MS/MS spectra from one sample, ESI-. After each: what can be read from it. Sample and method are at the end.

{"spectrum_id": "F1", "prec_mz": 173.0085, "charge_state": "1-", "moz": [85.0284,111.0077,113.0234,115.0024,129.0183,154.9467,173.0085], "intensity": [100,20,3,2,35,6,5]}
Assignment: [M-H]- of C6H6O6, probably Aconitic acid, O=C(O)C=C(CC(=O)O)C(=O)O. Retention 139 s. CE 40.
Possible structures for C6H6O6 [M-H]- (probability): 0.88 Aconitic acid, O=C(O)C=C(CC(=O)O)C(=O)O; 0.12 other
Assigned peaks: 85.0284 C4H5O2- loss of C2O4; 111.0077 C5H3O3- loss of CH2O3; 129.0183 C5H5O4- loss of CO2; 173.0085 precursor

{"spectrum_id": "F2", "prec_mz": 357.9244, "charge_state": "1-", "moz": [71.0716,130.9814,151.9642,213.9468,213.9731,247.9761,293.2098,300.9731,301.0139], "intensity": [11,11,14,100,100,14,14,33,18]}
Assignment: Reads as inorganic or metal-containing ion. Retention 139 s. CE 40.

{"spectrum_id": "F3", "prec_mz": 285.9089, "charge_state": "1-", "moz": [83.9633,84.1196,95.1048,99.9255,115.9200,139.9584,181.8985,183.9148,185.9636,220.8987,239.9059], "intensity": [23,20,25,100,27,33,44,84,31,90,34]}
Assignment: Reads as inorganic or metal-containing ion. Retention 139 s. CE 40.

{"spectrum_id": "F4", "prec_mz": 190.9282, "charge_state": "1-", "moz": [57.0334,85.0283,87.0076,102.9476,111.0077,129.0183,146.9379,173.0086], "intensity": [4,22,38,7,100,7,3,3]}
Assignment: Not annotated. The spectrum may be mixed. Retention 140 s. CE 40.

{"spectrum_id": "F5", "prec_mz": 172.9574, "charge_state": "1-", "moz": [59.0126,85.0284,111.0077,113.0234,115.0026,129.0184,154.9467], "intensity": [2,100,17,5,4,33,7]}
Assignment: No confident match or formula. The spectrum may be mixed. Retention 141 s. CE 40.

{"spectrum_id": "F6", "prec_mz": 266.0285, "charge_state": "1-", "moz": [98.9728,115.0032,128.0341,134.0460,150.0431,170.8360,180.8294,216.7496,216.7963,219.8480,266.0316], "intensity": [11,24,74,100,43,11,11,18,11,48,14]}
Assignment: Unknown. The spectrum may be mixed. Retention 141 s. CE 40.

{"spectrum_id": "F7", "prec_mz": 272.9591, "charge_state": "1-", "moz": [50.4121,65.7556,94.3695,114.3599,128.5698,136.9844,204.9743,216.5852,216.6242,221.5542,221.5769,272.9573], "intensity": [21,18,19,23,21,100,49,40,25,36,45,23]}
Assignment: Reads as inorganic or metal-containing ion. The spectrum may be mixed. Retention 141 s. CE 40.

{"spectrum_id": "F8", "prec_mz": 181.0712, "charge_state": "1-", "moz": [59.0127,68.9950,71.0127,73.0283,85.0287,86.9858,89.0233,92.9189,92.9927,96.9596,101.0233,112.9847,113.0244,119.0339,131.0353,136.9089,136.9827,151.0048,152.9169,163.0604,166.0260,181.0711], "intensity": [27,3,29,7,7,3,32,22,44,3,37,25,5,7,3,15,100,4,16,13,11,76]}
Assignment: The ion is C6H13O6-. The spectrum may be mixed. Retention 142 s. CE 40.

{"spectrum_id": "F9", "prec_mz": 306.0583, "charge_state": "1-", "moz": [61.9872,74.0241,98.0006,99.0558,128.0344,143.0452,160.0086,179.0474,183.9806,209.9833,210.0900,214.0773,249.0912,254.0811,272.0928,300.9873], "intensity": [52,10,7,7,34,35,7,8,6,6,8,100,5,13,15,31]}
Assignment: Unassigned. The spectrum may be mixed. Retention 142 s. CE 40.

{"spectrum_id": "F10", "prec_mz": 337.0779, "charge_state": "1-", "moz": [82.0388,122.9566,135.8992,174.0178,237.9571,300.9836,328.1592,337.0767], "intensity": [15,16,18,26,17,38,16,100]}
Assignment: Tentative composition C12H17O11-. Retention 142 s. CE 40.

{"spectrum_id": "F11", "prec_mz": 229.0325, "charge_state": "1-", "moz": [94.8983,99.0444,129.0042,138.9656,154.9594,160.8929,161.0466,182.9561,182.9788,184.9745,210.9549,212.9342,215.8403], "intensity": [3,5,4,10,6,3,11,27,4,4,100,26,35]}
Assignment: Reads as inorganic or metal-containing ion. The spectrum may be mixed. Retention 143 s. CE 40.

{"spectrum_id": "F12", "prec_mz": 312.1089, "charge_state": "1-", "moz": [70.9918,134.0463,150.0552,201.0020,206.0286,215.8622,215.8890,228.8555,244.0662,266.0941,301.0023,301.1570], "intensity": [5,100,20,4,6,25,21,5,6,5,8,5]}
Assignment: The ion is C14H18NO7-. This ion alone may not settle the call. The spectrum may be mixed. Retention 143 s. CE 40.

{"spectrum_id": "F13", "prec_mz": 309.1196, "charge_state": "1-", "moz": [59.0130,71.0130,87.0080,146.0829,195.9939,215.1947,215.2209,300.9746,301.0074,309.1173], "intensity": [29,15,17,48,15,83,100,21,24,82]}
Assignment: Unassigned. The spectrum may be mixed. Retention 144 s. CE 40.

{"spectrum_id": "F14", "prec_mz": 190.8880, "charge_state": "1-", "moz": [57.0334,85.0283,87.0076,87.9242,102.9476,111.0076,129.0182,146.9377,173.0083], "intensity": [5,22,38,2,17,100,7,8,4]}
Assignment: No confident match or formula. The spectrum may be mixed. Retention 144 s. CE 40.

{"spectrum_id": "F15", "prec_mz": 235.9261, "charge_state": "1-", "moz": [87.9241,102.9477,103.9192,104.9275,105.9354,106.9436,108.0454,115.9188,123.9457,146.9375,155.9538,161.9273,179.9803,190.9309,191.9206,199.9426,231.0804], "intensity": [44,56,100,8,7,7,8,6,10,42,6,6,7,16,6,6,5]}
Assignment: Reads as inorganic or metal-containing ion. Retention 144 s. CE 40.

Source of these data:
Organism or sample type: Triticum aestivum
Mass spectrometer: Thermo Q Exactive HF-X Orbitrap
Study design: Two high-quality wheat cultivars with different processing quality were compared by untargeted metabolomics of mature grains. The design compares cultivar ZM7698 with ZM22 (the control), with six replicates each, in positive and negative ionisation modes.
Method: negative polarity, C18
Extract: 80% methanol
Material: grain
Strain: Zhengmai 7698
This injection: sample source: wheat grains
Study: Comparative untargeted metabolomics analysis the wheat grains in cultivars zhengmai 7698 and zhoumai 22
